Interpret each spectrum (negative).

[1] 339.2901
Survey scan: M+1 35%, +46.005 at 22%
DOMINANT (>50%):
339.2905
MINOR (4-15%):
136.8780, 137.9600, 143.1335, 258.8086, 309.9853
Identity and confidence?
Tentative composition C21H39O3-. This scan alone may not settle the call. Retention time: 16.2 min. Collision energy 30.

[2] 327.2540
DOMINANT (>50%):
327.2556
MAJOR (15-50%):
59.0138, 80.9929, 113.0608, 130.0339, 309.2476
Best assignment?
Tentative composition C19H35O4-. The spectrum may be mixed. Retention time: 16.2 min. Collision energy 30.

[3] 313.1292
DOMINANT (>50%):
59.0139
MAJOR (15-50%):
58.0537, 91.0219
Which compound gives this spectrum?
Tentative composition C15H21O7-. This ion alone may not settle the call. The spectrum may be mixed. Retention time: 16.2 min. Collision energy 30.
Annotated peaks: 59.0139 C2H3O2-

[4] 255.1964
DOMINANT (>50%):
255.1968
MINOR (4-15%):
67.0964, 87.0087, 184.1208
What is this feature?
Tentative composition C15H27O3-. The spectrum may be mixed. Retention time: 16.2 min. Collision energy 30.

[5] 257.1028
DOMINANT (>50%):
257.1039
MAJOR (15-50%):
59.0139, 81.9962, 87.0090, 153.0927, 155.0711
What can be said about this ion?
Ion C12H17O6-, likely [M-H]- of C12H18O6; structure open. The spectrum may be mixed. Retention time: 16.2 min. Collision energy 30.
Annotated peaks: 59.0139 C2H3O2- | 87.0090 C3H3O3- | 153.0927 C9H13O2- | 155.0711 C8H11O3- | 257.1039 C12H17O6- precursor

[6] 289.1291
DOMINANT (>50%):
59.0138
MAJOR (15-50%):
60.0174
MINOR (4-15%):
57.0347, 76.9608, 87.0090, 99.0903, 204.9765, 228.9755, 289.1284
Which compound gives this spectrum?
Tentative composition C13H21O7-. This scan alone may not settle the call. The spectrum may be mixed. Retention time: 16.2 min. Collision energy 30.
Annotated peaks: 57.0347 C3H5O- | 59.0138 C2H3O2- | 87.0090 C3H3O3- | 289.1284 C13H21O7- precursor

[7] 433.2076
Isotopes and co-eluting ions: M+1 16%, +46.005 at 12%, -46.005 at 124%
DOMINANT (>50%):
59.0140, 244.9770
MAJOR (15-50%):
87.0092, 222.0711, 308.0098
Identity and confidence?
Tentative composition C20H33O10-. Retention time: 16.2 min. Collision energy 30.
Annotated peaks: 59.0140 C2H3O2- | 87.0092 C3H3O3-

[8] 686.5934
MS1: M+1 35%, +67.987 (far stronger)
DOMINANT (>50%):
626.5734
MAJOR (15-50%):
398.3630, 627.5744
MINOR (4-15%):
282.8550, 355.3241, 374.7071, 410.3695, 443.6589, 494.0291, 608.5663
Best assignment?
Composition C40H80NO7-; not identified further. Class: Sphingolipids. This scan alone may not settle the call. Retention time: 16.2 min. Collision energy 30.
Annotated peaks: 355.3241 C25H41N-• | 398.3630 C24H48NO3- | 626.5734 C38H76NO5- (loss of C2H4O2)

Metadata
Organism or sample type: Caenorhabditis elegans
Mass spectrometer: Thermo Orbitrap ID-X Tribrid
Preparation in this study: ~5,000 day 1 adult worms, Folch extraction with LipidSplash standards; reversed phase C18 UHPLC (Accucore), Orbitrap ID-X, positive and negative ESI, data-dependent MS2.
This injection: material: whole worms (day 1 adults); medium: NGM plates with OP50, 51 mM NaCl; method: negative mode lipidomics, C18; genotype: wild type; time: day 1 adult
Title: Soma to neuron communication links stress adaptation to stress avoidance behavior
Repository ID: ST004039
